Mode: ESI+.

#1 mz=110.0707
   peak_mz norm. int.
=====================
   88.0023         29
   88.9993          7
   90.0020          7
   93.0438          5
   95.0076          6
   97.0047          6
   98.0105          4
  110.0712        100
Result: Precursor loses NH3 to 93.0438. Ion formula probably C5H8N3+. RT = 592 s

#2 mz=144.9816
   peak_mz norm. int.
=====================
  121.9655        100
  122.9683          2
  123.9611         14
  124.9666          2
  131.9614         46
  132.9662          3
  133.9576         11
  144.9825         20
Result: Likely inorganic or metal-containing ion. Confidence 0.80. RT = 591 s

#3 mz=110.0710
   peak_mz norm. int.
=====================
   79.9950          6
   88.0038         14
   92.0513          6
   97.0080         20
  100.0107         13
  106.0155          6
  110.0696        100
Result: Ion C5H8N3+, likely [M+H]+ of C5H7N3; structure open. RT = 594 s

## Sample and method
Organism listed for the study: Homo sapiens
Acquired on: maXis
Study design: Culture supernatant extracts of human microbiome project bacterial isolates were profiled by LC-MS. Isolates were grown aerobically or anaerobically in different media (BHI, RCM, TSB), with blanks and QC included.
Run details: extract: SPE, 100% methanol elution; method: C18 reverse phase, positive ESI, maXis Impact HD; strain: Streptococcus parasanguinis CC87K; material: culture supernatant; setting: aerobic; medium: reinforced clostridial medium
Title: HMP cultures full set
Tags: bacteria, cultures, gut
Accession: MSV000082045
